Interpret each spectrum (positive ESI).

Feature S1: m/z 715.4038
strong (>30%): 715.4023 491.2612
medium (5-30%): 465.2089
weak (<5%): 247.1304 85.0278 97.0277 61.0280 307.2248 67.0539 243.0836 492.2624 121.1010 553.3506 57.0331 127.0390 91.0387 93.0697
C38H60NaO11+; most likely C38H60O11 as [M+Na]+. No structure assigned. (p = 0.87). Observed at 3.6 min.
Peak formulas, by exact mass: 57.0331 = C3H5O+; 61.0280 = C2H5O2+; 67.0539 = C5H7+; 85.0278 = C4H5O2+; 97.0277 = C5H5O2+; 121.1010 = C9H13+; 243.0836 = C9H16NaO6+; 715.4023 = C38H60NaO11+ precursor

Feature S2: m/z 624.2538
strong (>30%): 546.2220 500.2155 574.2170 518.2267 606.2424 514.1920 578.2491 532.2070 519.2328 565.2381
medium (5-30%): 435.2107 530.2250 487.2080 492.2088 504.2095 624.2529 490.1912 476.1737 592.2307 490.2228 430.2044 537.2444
Candidate ion formulas, none certain: C32H38N3O10+ 0.28. Mass differences fit H2O to 606.2424, CH2O2 to 578.2491, C5H8O4 to 492.2088. Observed at 3.7 min.

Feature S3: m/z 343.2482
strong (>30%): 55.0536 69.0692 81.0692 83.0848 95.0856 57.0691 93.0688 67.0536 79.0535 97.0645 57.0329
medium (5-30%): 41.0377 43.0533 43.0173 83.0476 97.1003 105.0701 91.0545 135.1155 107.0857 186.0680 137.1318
C19H35O5+; most likely C19H34O5 as [M+H]+. No structure assigned. A better scan would help confirm this. (p = 0.74). Observed at 3.8 min.
Peak formulas, by exact mass: 41.0377 = C3H5+; 43.0173 = C2H3O+; 43.0533 = C3H7+; 55.0536 = C4H7+; 57.0329 = C3H5O+; 57.0691 = C4H9+; 67.0536 = C5H7+; 69.0692 = C5H9+; 79.0535 = C6H7+; 81.0692 = C6H9+; 83.0848 = C6H11+; 91.0545 = C7H7+; 93.0688 = C7H9+; 95.0856 = C7H11+; 97.0645 = C6H9O+; 97.1003 = C7H13+; 105.0701 = C8H9+; 107.0857 = C8H11+; 135.1155 = C10H15+; 137.1318 = C10H17+

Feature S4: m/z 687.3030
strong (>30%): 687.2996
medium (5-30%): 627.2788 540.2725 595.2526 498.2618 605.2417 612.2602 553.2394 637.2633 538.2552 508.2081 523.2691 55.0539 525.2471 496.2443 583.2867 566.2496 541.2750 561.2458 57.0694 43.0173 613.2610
Best ion formula, uncertain: C37H43N4O9+. A better scan would help confirm this. (p = 0.78). Observed at 4.0 min.
Peak formulas, by exact mass: 43.0173 = C2H3O+; 55.0539 = C4H7+; 57.0694 = C4H9+; 595.2526 = C34H35N4O6+ loss of C3H8O3; 605.2417 = C35H33N4O6+ loss of C2H10O3; 612.2602 = C36H38NO8+ loss of CH5N3O; 613.2610 = C34H37N4O7+ loss of C3H6O2; 627.2788 = C35H39N4O7+ loss of C2H4O2; 637.2633 = C36H37N4O7+ loss of CH6O2; 687.2996 = C37H43N4O9+ precursor

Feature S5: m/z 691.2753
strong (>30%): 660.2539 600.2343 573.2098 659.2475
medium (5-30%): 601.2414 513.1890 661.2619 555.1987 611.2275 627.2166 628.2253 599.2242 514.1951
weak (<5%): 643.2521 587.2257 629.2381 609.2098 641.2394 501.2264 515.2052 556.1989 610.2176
C37H40N4NaO8+; most likely C37H40N4O8 as [M+Na]+. No structure assigned. Another ion of the same compound would help confirm this. (p = 0.73). Observed at 4.8 min.
Peak formulas, by exact mass: 643.2521 = C36H36N4NaO6+ loss of CH4O2; 659.2475 = C36H36N4NaO7+ loss of CH4O; 660.2539 = C36H37N4NaO7+•; 661.2619 = C36H38N4NaO7+ loss of CH2O

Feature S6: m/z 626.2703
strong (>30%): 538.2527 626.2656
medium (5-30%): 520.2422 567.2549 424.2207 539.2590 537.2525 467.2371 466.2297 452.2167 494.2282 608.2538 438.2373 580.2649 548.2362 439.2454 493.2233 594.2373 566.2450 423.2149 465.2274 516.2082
Best ion formula, uncertain: C35H37N4O7+. What was isolated is the M+1 isotope of that ion. (p = 0.73). Observed at 4.8 min.

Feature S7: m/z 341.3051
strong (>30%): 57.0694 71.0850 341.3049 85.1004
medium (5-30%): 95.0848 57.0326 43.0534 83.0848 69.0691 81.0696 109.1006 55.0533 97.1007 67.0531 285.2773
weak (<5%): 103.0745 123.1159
Probably MG 18:0, C21H42O4, as [M+H-H2O]+. (p = 0.81). Observed at 5.3 min.
Peak formulas, by exact mass: 43.0534 = C3H7+; 55.0533 = C4H7+; 57.0326 = C3H5O+; 57.0694 = C4H9+; 67.0531 = C5H7+; 69.0691 = C5H9+; 71.0850 = C5H11+; 81.0696 = C6H9+; 83.0848 = C6H11+; 85.1004 = C6H13+; 95.0848 = C7H11+; 97.1007 = C7H13+; 103.0745 = C5H11O2+; 109.1006 = C8H13+; 285.2773 = C18H37O2+ loss of C3H4O; 341.3049 = C21H41O3+ precursor

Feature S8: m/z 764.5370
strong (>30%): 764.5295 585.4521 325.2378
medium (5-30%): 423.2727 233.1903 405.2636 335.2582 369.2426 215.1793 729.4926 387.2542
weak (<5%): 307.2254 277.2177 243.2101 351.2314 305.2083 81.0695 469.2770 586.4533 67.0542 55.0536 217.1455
Low-mass fragments fit 81.0695 C6H9+, 67.0542 C5H7+, 55.0536 C4H7+. Observed at 5.9 min.

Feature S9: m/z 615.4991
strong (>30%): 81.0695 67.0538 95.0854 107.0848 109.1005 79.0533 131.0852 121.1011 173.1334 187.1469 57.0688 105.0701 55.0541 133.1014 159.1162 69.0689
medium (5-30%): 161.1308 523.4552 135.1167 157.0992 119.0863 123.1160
C39H67O5+; most likely C39H66O5 as [M+H]+. No structure assigned. Class: Glycerolipids. A better scan would help confirm this. (p = 0.88). Observed at 6.1 min.
Peak formulas, by exact mass: 55.0541 = C4H7+; 57.0688 = C4H9+; 67.0538 = C5H7+; 69.0689 = C5H9+; 79.0533 = C6H7+; 81.0695 = C6H9+; 95.0854 = C7H11+; 105.0701 = C8H9+; 107.0848 = C8H11+; 109.1005 = C8H13+; 119.0863 = C9H11+; 121.1011 = C9H13+; 123.1160 = C9H15+; 131.0852 = C10H11+; 133.1014 = C10H13+; 135.1167 = C10H15+; 159.1162 = C12H15+; 187.1469 = C14H19+

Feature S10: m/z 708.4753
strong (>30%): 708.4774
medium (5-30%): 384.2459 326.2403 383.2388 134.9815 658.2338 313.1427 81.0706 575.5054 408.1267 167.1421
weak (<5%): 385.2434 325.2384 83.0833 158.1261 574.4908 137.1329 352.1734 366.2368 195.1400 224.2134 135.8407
Low-mass fragments fit 137.1329 C10H17+, 81.0706 C6H9+. Observed at 6.3 min.

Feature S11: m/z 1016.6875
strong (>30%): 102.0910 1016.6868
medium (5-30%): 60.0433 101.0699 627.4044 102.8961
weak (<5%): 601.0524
Low-mass fragments fit 101.0699 C4H9N2O+, 60.0433 C2H6NO+. Observed at 6.5 min.

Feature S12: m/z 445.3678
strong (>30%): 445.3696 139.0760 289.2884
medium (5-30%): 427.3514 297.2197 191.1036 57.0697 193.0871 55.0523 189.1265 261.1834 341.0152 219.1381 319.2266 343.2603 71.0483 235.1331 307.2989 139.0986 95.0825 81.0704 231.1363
Best ion formula, uncertain: C29H49O3+. (p = 0.68). Observed at 6.6 min.
Peak formulas, by exact mass: 57.0697 = C4H9+; 71.0483 = C4H7O+; 81.0704 = C6H9+; 139.0760 = C8H11O2+; 189.1265 = C13H17O+; 219.1381 = C14H19O2+; 231.1363 = C15H19O2+; 235.1331 = C14H19O3+; 261.1834 = C17H25O2+; 289.2884 = C21H37+; 307.2989 = C21H39O+; 319.2266 = C20H31O3+; 343.2603 = C23H35O2+; 445.3696 = C29H49O3+ precursor

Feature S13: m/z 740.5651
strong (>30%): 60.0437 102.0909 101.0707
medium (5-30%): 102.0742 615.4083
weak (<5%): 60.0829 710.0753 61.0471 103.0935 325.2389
Low-mass fragments fit 101.0707 C4H9N2O+, 60.0437 C2H6NO+. Observed at 6.7 min.

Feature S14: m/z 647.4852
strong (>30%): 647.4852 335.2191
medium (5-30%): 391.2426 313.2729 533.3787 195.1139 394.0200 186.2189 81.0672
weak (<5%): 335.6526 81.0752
C37H68NaO7+; most likely C37H68O7 as [M+Na]+. No structure assigned. Class: Glycerolipids. (p = 0.77). Observed at 6.7 min.
Peak formulas, by exact mass: 313.2729 = C19H37O3+; 391.2426 = C21H36NaO5+; 533.3787 = C30H54NaO6+; 647.4852 = C37H68NaO7+ precursor

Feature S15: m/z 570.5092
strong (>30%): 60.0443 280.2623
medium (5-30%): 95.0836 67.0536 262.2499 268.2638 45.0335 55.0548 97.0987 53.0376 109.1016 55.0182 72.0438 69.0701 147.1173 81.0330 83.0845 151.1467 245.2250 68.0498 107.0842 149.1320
Best ion formula, uncertain: C34H68NO5+. (p = 0.82). Observed at 6.7 min.
Peak formulas, by exact mass: 45.0335 = C2H5O+; 53.0376 = C4H5+; 55.0182 = C3H3O+; 55.0548 = C4H7+; 60.0443 = C2H6NO+; 67.0536 = C5H7+; 68.0498 = C4H6N+; 69.0701 = C5H9+; 72.0438 = C3H6NO+; 81.0330 = C5H5O+; 83.0845 = C6H11+; 107.0842 = C8H11+; 109.1016 = C8H13+; 147.1173 = C11H15+; 149.1320 = C11H17+; 151.1467 = C11H19+; 245.2250 = C18H29+; 268.2638 = C17H34NO+; 280.2623 = C18H34NO+

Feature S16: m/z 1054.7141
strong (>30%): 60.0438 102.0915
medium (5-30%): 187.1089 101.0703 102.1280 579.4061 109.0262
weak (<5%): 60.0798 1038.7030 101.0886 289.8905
Low-mass fragments fit 102.1280 C6H16N+, 101.0703 C4H9N2O+, 60.0438 C2H6NO+. Observed at 6.8 min.

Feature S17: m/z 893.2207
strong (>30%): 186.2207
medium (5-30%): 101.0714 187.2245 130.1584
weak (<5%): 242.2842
Low-mass fragments fit 130.1584 C8H20N+, 101.0714 C4H9N2O+. Observed at 6.9 min.

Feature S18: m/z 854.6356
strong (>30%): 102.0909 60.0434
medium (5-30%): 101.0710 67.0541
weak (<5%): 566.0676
Low-mass fragments fit 101.0710 C4H9N2O+, 67.0541 C5H7+, 60.0434 C2H6NO+. Observed at 7.1 min.

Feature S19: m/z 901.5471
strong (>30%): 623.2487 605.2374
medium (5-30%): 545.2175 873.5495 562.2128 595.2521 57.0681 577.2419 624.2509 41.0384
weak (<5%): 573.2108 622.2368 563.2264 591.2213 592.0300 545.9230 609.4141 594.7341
Best ion formula, uncertain: C55H73N4O7+. (p = 0.64). Observed at 7.7 min.
Peak formulas, by exact mass: 41.0384 = C3H5+; 545.2175 = C33H29N4O4+; 573.2108 = C34H29N4O5+; 577.2419 = C34H33N4O5+; 595.2521 = C34H35N4O6+; 605.2374 = C35H33N4O6+; 623.2487 = C35H35N4O7+; 873.5495 = C54H73N4O6+ loss of CO
Chance of each structure for C55H72N4O7 [M+H]+: C=Cc1c(C)c2cc3nc(c4c5[nH]c(cc6nc(cc1[nH]2)C(C=O)=C6CC)c(C)c5C(=O)C4(O)C(=O)OC)C(CCC(=O)OCC=C(C)CCCC(C)CCCC(C)CCCC(C)C)C3C: 43%; none of these: 57%

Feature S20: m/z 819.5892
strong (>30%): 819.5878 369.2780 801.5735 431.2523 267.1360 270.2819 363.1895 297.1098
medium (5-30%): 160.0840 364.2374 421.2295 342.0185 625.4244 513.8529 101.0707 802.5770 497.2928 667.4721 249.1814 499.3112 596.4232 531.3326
Mass differences fit H2O to 801.5735. Low-mass fragments fit 101.0707 C4H9N2O+. Observed at 8.2 min.

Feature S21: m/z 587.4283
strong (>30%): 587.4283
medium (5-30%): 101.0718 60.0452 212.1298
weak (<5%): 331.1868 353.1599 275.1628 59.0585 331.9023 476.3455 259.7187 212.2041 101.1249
Low-mass fragments fit 101.0718 C4H9N2O+, 60.0452 C2H6NO+. Observed at 8.3 min.

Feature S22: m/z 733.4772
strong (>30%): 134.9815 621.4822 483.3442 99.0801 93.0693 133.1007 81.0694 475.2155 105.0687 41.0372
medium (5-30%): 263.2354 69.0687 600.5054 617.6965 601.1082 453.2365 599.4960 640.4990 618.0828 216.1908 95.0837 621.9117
Tentatively CCCCCC=CCC=CCCCCCCCC(=O)OCC(COP(=O)(O)OC)OC(=O)CCCCCCCC=CCC=CCCCCC or a related isomer (C40H71O8P, [M+Na]+). A better scan would help confirm this. (p = 0.58). Observed at 8.4 min.
Peak formulas, by exact mass: 69.0687 = C5H9+; 81.0694 = C6H9+; 93.0693 = C7H9+; 99.0801 = C6H11O+; 105.0687 = C8H9+; 133.1007 = C10H13+; 134.9815 = CH5NaO4P+
Chance of each structure for C40H71O8P [M+Na]+: CCCCCC=CCC=CCCCCCCCC(=O)OCC(COP(=O)(O)OC)OC(=O)CCCCCCCC=CCC=CCCCCC: 58%; CCC=CCC=CCC=CCCCCCCCCCC(=O)OC(COC(=O)CCCCCCCC=CCCCCCC)COP(=O)(O)OC: 3%; none of these: 39%

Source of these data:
Organism or sample type: Thapsia garganica
Preparation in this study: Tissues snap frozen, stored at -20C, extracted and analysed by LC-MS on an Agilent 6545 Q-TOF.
Dataset: Thapsia Chemical Defense
